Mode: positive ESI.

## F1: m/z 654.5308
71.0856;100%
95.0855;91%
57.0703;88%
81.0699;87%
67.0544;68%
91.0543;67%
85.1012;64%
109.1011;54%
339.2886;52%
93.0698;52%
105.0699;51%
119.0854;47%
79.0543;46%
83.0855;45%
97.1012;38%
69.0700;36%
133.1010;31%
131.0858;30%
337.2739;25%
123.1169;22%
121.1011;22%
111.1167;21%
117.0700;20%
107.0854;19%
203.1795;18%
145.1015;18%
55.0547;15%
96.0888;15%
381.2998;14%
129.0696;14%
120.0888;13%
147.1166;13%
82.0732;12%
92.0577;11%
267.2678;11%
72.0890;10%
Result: Formula candidates: C38H72NO7+ (100% of fragment height). Assuming C38H72NO7+: assigned ions: 381.2998 C23H41O4+, 339.2886 C21H39O3+, 337.2739 C21H37O3+, 267.2678 C18H35O+, 203.1795 C15H23+, 147.1166 C11H15+, 145.1015 C11H13+, 133.1010 C10H13+, 131.0858 C10H11+, 129.0696 C10H9+, 123.1169 C9H15+, 121.1011 C9H13+, 119.0854 C9H11+, 117.0700 C9H9+, 111.1167 C8H15+, 109.1011 C8H13+, 107.0854 C8H11+, 105.0699 C8H9+, 97.1012 C7H13+, 95.0855 C7H11+, 93.0698 C7H9+, 91.0543 C7H7+, 85.1012 C6H13+, 83.0855 C6H11+, 81.0699 C6H9+, 79.0543 C6H7+, 71.0856 C5H11+, 69.0700 C5H9+, 67.0544 C5H7+, 57.0703 C4H9+, 55.0547 C4H7+. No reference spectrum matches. The spectrum may be mixed. RT = 1166 s Collision energy 27.5.

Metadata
Instrument: Thermo Q Exactive Orbitrap
Method: positive mode
Run type: pooled QC
Sample: genotype: WT; material: Heart; chromatography: Reversed phase; Imtakt Cadenza CD-C18 (150 x 2.1mm, 3um); treatment: High Fat Diet
Title: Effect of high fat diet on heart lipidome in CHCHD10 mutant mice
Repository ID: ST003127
